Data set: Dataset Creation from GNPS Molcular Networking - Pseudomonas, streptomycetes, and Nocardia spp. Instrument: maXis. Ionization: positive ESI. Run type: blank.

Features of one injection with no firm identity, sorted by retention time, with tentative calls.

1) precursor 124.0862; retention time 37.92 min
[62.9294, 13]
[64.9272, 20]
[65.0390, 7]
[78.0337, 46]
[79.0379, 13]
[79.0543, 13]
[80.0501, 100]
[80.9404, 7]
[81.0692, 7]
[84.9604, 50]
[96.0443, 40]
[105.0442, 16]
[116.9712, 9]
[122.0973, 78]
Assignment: Likely formula C6H9N3 ([M+H]+, ion C6H10N3+).

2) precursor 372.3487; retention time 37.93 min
[71.0872, 8]
[88.0752, 52] (C4H10NO+)
[101.0605, 10] (C5H9O2+)
[106.0859, 44] (C4H12NO2+)
[144.1048, 11]
[165.1294, 8]
[209.1168, 9]
[215.0413, 9]
[227.0805, 10]
[283.2647, 42] (C18H35O2+ (loss of C4H11NO))
[311.2950, 100] (C20H39O2+ (loss of C2H7NO))
[312.2975, 31]
[315.7430, 8]
[324.3253, 9] (C21H42NO+ (loss of CH4O2))
Assignment: Tentative composition C22H46NO3+. Class: Fatty Acyls.
Chance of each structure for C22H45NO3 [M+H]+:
  N,N-bis(2-hydroxyethyl)octadecanamide, CCCCCCCCCCCCCCCCCC(=O)N(CCO)CCO (29%)
  2-(2-aminoethoxy)ethyl octadecanoate, CCCCCCCCCCCCCCCCCC(=O)OCCOCCN (5%)
  not listed (66%)

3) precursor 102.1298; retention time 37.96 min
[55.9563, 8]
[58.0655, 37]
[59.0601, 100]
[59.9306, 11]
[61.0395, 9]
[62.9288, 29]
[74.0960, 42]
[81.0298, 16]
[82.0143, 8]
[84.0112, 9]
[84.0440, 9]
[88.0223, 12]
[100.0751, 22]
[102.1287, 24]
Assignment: Small ions: 58.0655 C3H8N+.

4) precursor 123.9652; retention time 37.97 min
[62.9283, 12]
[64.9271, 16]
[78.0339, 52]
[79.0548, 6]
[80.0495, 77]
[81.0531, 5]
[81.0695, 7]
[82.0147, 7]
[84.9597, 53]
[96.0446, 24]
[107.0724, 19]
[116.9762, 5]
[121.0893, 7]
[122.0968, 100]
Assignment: Not annotated.

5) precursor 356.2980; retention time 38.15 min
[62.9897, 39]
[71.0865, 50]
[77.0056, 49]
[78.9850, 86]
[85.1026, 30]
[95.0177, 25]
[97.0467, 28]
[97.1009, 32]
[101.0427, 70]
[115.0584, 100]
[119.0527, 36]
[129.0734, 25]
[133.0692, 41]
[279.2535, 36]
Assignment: Small ions: 97.1009 C7H13+, 71.0865 C5H11+.

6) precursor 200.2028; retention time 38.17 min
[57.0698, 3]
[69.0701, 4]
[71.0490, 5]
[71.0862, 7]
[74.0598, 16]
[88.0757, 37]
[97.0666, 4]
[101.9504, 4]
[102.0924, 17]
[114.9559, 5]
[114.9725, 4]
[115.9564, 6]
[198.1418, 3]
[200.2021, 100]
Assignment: Small ions: 102.0924 C5H12NO+, 88.0757 C4H10NO+, 71.0862 C5H11+, 69.0701 C5H9+.

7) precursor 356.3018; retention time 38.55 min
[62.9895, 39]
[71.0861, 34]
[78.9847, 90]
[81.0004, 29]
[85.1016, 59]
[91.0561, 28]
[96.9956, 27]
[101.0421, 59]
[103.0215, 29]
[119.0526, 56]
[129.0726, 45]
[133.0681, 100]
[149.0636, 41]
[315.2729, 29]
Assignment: Small ions: 85.1016 C6H13+, 71.0861 C5H11+.

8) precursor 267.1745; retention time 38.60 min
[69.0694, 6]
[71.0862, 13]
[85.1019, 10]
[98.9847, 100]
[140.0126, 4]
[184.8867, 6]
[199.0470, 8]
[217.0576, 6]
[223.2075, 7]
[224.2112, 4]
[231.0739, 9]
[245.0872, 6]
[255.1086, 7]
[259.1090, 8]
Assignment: Small ions: 85.1019 C6H13+, 71.0862 C5H11+, 69.0694 C5H9+.

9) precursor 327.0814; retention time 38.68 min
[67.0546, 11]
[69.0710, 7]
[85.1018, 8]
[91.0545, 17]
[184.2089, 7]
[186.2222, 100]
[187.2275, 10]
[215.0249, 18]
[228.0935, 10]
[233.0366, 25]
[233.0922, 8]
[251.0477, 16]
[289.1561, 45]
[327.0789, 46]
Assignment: Small ions: 91.0545 C7H7+, 85.1018 C6H13+, 69.0710 C5H9+, 67.0546 C5H7+.

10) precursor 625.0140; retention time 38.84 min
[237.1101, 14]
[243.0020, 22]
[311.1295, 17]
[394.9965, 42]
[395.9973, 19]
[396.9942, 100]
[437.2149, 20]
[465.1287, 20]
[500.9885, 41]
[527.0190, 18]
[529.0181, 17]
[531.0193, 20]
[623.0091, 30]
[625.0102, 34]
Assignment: No confident match or formula.

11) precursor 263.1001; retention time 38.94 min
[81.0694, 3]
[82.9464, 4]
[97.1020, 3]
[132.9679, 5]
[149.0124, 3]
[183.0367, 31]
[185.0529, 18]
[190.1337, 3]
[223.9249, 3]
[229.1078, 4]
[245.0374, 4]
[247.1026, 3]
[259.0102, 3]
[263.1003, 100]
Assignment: Losses from the precursor: C6H6 to 185.0529. Small ions: 97.1020 C7H13+, 81.0694 C6H9+.

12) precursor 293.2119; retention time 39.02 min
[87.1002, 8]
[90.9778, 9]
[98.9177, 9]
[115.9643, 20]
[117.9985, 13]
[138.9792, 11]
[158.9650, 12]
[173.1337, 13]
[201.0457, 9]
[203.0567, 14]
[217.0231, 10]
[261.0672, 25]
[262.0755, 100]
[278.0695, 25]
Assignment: Small ions: 173.1337 C13H17+.

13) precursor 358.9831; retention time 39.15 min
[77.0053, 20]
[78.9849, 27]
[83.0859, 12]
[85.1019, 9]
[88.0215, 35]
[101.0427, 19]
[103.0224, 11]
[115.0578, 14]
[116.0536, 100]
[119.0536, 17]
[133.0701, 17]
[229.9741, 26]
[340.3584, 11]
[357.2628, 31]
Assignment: Small ions: 85.1019 C6H13+, 83.0859 C6H11+.

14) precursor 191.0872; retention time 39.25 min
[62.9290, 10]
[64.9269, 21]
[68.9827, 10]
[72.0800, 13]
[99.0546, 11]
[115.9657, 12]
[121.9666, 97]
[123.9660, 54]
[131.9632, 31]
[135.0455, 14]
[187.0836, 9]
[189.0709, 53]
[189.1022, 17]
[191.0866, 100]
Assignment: No annotation.

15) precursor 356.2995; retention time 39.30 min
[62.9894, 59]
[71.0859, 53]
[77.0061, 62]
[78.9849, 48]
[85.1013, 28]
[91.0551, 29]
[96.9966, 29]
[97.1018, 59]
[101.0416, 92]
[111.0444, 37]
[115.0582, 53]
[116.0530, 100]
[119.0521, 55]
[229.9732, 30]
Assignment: Formula candidates: C21H42NOS+ (74% of fragment height). Small ions: 97.1018 C7H13+, 91.0551 C7H7+, 85.1013 C6H13+, 71.0859 C5H11+.

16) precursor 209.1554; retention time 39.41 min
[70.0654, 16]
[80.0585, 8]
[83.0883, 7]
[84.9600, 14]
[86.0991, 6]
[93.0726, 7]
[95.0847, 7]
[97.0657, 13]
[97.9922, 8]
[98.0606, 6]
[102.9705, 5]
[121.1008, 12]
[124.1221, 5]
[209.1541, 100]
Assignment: Small ions: 97.0657 C6H9O+.

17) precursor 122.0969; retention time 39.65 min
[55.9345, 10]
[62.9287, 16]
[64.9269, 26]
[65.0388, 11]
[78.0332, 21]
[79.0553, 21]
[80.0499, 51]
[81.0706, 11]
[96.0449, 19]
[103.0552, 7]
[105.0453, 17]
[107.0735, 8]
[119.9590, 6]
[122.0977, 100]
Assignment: Likely formula C8H11N ([M+H]+, ion C8H12N+).

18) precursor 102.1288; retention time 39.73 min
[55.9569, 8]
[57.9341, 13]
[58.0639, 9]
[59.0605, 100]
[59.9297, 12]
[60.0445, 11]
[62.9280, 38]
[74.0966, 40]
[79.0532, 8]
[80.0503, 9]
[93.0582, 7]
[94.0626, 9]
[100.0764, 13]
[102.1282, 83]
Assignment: Losses from the precursor: C2H4 to 74.0966. Small ions: 74.0966 C4H12N+.

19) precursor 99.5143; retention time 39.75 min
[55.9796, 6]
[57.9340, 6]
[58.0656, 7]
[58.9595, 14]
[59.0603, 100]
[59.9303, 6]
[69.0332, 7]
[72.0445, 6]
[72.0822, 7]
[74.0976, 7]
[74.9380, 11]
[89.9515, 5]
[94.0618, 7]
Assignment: No confident match or formula.

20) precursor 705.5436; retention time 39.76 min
[95.0856, 4] (C7H11+)
[233.2248, 7]
[234.2314, 4]
[239.2370, 15] (C16H31O+)
[251.2379, 7] (C17H31O+)
[294.2791, 5]
[295.2845, 4]
[311.1275, 4]
[313.2741, 4]
[325.2764, 4] (C20H37O3+)
[563.5055, 100] (C36H67O4+ (loss of C3H11O4P))
[564.5098, 58]
[565.5157, 27]
[566.5204, 10]
Assignment: Tentative composition C39H78O8P+.
Chance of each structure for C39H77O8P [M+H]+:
  CCCCCCCCCCCCCCCC(=O)OCC(COP(=O)(O)OCCCC)OC(=O)CCCCCCCCCCCCCCC (19%)
  not listed (81%)

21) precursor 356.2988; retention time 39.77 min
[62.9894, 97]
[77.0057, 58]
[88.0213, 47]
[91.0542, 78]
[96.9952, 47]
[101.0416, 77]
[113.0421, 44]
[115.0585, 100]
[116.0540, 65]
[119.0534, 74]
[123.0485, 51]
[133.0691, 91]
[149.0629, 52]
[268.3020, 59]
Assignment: Formula candidates: C21H42NOS+ (78% of fragment height). The first would be C21H41NOS as [M+H]+. Assuming C21H42NOS+: main product ions: 268.3020 C18H38N+, 133.0691 C6H13OS+, 119.0534 C5H11OS+, 116.0540 C5H10NS+, 115.0585 C6H11S+, 113.0421 C6H9S+, 101.0416 C5H9S+, 91.0542 C7H7+, 88.0213 C3H6NS+, 77.0057 C2H5OS+, 62.9894 CH3OS+.

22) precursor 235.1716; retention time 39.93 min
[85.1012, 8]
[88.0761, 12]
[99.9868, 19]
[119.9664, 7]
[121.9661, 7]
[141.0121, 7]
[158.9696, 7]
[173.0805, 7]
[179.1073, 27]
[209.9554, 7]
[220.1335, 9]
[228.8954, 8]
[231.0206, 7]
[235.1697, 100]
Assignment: Small ions: 85.1012 C6H13+.

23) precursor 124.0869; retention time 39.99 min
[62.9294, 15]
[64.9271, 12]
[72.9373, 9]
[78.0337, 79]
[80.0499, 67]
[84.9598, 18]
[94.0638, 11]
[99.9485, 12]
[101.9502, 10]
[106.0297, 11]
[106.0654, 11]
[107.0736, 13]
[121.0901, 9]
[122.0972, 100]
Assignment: Tentative composition C6H10N3+. This spectrum alone may not be enough to confirm it.

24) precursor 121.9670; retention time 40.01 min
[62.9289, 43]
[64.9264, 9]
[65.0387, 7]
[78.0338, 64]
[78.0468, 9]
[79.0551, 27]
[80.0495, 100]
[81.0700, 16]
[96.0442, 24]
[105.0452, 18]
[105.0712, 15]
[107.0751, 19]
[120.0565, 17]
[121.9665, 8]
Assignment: Not annotated.

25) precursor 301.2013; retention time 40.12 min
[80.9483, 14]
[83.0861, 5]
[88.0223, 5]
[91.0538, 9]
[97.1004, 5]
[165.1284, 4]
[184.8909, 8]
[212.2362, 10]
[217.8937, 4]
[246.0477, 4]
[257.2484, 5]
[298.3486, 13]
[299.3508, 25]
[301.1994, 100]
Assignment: Small ions: 165.1284 C11H17O+, 97.1004 C7H13+, 91.0538 C7H7+, 83.0861 C6H11+.

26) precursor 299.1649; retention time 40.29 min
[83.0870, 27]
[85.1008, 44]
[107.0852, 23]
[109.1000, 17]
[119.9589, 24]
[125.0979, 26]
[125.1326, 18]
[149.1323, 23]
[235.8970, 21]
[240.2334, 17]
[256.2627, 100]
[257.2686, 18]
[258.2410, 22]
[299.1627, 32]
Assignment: Small ions: 149.1323 C11H17+, 125.1326 C9H17+, 107.0852 C8H11+, 85.1008 C6H13+.

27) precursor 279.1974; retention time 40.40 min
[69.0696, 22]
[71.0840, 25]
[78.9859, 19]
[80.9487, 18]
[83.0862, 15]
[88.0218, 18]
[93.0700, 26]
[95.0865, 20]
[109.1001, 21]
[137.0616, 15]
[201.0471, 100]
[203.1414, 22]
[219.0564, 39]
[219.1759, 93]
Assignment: Losses from the precursor: C2H4O2 to 219.1759. Small ions: 95.0865 C7H11+, 93.0700 C7H9+, 83.0862 C6H11+, 69.0696 C5H9+.

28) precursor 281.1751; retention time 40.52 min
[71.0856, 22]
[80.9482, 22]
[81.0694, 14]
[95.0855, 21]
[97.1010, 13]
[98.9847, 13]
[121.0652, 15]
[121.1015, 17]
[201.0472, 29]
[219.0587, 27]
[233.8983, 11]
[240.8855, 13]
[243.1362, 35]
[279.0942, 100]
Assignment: Tentative composition C16H25O4+. Some main peaks are unassigned, so the spectrum may be mixed.

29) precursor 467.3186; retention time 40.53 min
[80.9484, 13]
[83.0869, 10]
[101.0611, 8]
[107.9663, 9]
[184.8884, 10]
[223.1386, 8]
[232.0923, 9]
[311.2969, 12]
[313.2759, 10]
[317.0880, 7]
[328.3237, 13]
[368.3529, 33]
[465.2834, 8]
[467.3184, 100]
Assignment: Tentative composition C27H47O4S+.
